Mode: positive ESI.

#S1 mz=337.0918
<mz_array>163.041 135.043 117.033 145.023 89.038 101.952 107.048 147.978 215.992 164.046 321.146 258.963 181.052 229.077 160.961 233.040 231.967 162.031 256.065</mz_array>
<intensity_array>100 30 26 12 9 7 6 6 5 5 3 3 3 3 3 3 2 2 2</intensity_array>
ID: Ion C16H17O8+, likely [M+H]+ of C16H16O8; structure open. RT 1.9 min.
Ranked candidates for C16H16O8 [M+H]+: Dactylifric acid, O=C(C=Cc1ccc(O)c(O)c1)OC1C=C(C(=O)O)CC(O)C1O (0.14); 3-Caffeoylquinic acid lactone, O=C(C=Cc1ccc(O)c(O)c1)OC1CC2(O)CC(OC2=O)C1O (0.09); 4-o-caffeoylshikimic acid, O=C(C=Cc1ccc(O)c(O)c1)OC1C(O)C=C(C(=O)O)CC1O (0.07); O=C(C=Cc1ccc(O)c(O)c1)OC12CC(O)C(O)C(C1)OC2=O (0.05); something else (0.65)
Fragment ions: 89.038: C7H5+; 107.048: C7H7O+; 117.033: C8H5O+; 135.043: C8H7O2+; 163.041: C9H7O3+

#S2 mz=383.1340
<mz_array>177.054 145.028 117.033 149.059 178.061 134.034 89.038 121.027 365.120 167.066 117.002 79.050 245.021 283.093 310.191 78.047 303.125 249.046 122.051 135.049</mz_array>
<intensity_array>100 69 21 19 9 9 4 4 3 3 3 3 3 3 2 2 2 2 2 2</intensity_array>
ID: Tentatively Methyl 3-O-feruloylquinate, COC(=O)C1(O)CC(O)C(O)C(OC(=O)C=Cc2ccc(O)c(OC)c2)C1 or a related isomer (C18H22O9, [M+H]+). RT 2.3 min.
Ranked candidates for C18H22O9 [M+H]+: Methyl 3-O-feruloylquinate, COC(=O)C1(O)CC(O)C(O)C(OC(=O)C=Cc2ccc(O)c(OC)c2)C1 (0.20); COC(=O)C1(O)CC(O)C(OC(=O)C=Cc2ccc(O)c(OC)c2)C(O)C1 (0.11); something else (0.69)
Fragment ions: 89.038: C7H5+; 117.033: C8H5O+; 121.027: C7H5O2+; 145.028: C9H5O2+; 149.059: C9H9O2+; 177.054: C10H9O3+

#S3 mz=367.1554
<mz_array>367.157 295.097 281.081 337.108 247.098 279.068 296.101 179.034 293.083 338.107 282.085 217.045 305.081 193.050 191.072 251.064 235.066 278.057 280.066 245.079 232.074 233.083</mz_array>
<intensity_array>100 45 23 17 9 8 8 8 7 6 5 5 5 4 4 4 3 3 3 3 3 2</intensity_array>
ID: Ion formula probably C22H23O5+. RT 3.1 min.
Fragment ions: 179.034: C9H7O4+; 191.072: C11H11O3+; 193.050: C10H9O4+; 233.083: C13H13O4+; 245.079: C14H13O4+; 247.098: C14H15O4+; 279.068: C17H11O4+; 281.081: C17H13O4+; 293.083: C18H13O4+; 295.097: C18H15O4+; 305.081: C19H13O4+; 337.108: C20H17O5+; 367.157: precursor

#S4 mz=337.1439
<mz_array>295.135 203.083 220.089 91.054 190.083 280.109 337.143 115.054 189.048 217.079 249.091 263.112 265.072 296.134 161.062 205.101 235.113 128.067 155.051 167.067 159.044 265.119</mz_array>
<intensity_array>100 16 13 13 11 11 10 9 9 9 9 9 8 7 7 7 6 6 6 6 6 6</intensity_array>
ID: Ion C21H21O4+, likely [M+H]+ of C21H20O4; structure open. A better scan would help confirm this. RT 3.3 min.
Fragment ions: 91.054: C7H7+; 115.054: C9H7+; 159.044: C10H7O2+; 203.083: C16H11+; 205.101: C16H13+; 235.113: C17H15O+; 249.091: C17H13O2+; 295.135: C19H19O3+; 337.143: precursor

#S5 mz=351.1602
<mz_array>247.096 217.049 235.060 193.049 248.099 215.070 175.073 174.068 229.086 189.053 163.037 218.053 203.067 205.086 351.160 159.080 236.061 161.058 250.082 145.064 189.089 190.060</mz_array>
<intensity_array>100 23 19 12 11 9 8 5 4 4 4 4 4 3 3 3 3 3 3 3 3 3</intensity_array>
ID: Ion C22H23O4+, likely [M+H]+ of C22H22O4; structure open. RT 3.6 min.
Fragment ions: 193.049: C10H9O4+; 215.070: C13H11O3+; 217.049: C12H9O4+; 229.086: C14H13O3+; 247.096: C14H15O4+; 351.160: precursor

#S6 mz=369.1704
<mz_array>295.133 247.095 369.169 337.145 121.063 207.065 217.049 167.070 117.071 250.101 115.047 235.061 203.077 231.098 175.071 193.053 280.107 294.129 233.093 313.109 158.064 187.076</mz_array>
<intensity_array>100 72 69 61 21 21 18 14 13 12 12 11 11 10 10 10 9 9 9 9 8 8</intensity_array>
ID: Tentatively COc1cc(OC)c2c(c1C=CC(C)(C)O)OC(c1ccccc1)CC2=O (C22H24O5, [M+H]+). A better scan would help confirm this. RT 3.6 min.
Ranked candidates for C22H24O5 [M+H]+: COc1cc(OC)c2c(c1C=CC(C)(C)O)OC(c1ccccc1)CC2=O (0.51); COc1cc2c(c(OC)c1C=CC(C)(C)O)C(=O)CC(c1ccccc1)O2 (in silico) (0.03); something else (0.46)
Fragment ions: 117.071: C9H9+; 121.063: C8H9O+; 167.070: C9H11O3+; 187.076: C12H11O2+; 207.065: C11H11O4+; 217.049: C12H9O4+; 235.061: C12H11O5+; 247.095: C14H15O4+; 295.133: C19H19O3+; 313.109: C18H17O5+; 337.145: C21H21O4+; 369.169: precursor

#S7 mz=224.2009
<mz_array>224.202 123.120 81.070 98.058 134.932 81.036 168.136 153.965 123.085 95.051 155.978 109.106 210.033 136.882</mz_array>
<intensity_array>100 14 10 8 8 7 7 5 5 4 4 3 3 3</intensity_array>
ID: Composition C14H26NO+; not identified further. RT 4.0 min.

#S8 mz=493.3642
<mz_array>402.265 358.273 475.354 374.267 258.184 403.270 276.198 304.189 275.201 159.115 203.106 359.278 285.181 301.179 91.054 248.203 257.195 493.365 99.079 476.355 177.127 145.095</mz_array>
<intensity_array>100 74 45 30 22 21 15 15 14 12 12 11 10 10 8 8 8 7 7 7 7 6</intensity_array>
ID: Ion formula probably C28H49N2O5+. RT 4.1 min.
Ranked candidates for C28H48N2O5 [M+H]+: CCCCNC(=O)C(C)CC(O)C(N)CC(Cc1ccc(C(C)(C)C)c(OCC(=O)O)c1)C(C)C (0.11); CCCCC(O)C1C=CC(C(=O)NCC(C)C)C(C=CC(=O)NCC(C)C)C1CCCCC(=O)O (in silico) (0.04); something else (0.85)
Fragment ions: 91.054: C7H7+; 99.079: C6H11O+; 177.127: C12H17O+; 203.106: C13H15O2+; 248.203: C16H26NO+; 258.184: C17H24NO+; 275.201: C18H27O2+; 276.198: C17H26NO2+; 285.181: C14H25N2O4+; 301.179: C14H25N2O5+; 304.189: C18H26NO3+; 358.273: C23H36NO2+; 374.267: C23H36NO3+; 475.354: C28H47N2O4+; 493.365: precursor

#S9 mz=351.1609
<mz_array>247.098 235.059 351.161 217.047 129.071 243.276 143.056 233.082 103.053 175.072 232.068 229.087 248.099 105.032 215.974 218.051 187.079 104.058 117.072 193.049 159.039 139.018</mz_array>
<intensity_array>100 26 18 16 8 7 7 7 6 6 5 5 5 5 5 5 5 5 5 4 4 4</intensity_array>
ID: Ion formula probably C22H23O4+. RT 4.5 min.
Ranked candidates for C22H24O5 [M+H-H2O]+: COc1cc(OC)c2c(c1C=CC(C)(C)O)OC(c1ccccc1)CC2=O (0.30); something else (0.70)
Fragment ions: 103.053: C8H7+; 105.032: C7H5O+; 129.071: C10H9+; 193.049: C10H9O4+; 229.087: C14H13O3+; 233.082: C13H13O4+; 247.098: C14H15O4+; 351.161: precursor

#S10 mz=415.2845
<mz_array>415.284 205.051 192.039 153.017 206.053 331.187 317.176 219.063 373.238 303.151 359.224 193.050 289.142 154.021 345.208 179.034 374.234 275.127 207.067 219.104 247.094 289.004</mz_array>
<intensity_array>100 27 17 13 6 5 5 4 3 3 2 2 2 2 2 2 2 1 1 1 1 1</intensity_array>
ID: Ion formula probably C26H39O4+. RT 5.2 min.
Fragment ions: 153.017: C7H5O4+; 179.034: C9H7O4+; 193.050: C10H9O4+; 205.051: C11H9O4+; 207.067: C11H11O4+; 247.094: C14H15O4+; 275.127: C16H19O4+; 289.142: C17H21O4+; 317.176: C19H25O4+; 331.187: C20H27O4+; 345.208: C21H29O4+; 359.224: C22H31O4+; 373.238: C23H33O4+; 415.284: precursor

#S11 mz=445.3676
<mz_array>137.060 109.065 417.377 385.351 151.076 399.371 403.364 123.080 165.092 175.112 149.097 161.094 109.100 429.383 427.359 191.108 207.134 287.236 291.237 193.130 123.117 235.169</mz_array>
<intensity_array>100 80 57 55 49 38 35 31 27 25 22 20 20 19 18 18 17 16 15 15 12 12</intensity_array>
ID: Ion formula probably C29H49O3+. RT 5.6 min.
Fragment ions: 109.065: C7H9O+; 109.100: C8H13+; 123.080: C8H11O+; 123.117: C9H15+; 137.060: C8H9O2+; 149.097: C10H13O+; 151.076: C9H11O2+; 161.094: C11H13O+; 165.092: C10H13O2+; 175.112: C12H15O+; 191.108: C12H15O2+; 235.169: C15H23O2+; 287.236: C20H31O+; 385.351: C27H45O+; 417.377: C28H49O2+; 427.359: C29H47O2+

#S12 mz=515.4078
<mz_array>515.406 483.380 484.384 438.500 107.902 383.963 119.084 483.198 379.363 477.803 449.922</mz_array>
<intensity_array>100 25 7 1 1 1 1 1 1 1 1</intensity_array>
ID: Tentatively COC(C)(C)CCCC(C)(O)C1CCC2(C)C1C(O)CC1C3(C)CCC(O)C(C)(C)C3CCC12C (C31H56O4, [M+Na]+). RT 6.2 min.
Ranked candidates for C31H56O4 [M+Na]+: COC(C)(C)CCCC(C)(O)C1CCC2(C)C1C(O)CC1C3(C)CCC(O)C(C)(C)C3CCC12C (0.63); something else (0.37)
Fragment ions: 483.380: C30H52NaO3+; 515.406: precursor

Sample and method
Instrument: Maxis II HD Bruker q-TOF
Study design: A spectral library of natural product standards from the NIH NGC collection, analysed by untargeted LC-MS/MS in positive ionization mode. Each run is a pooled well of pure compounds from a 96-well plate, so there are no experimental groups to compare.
Run details: material: (2E,4E)-N-(2-methylpropyl)deca-2,4-dienamide; run type: standard
Data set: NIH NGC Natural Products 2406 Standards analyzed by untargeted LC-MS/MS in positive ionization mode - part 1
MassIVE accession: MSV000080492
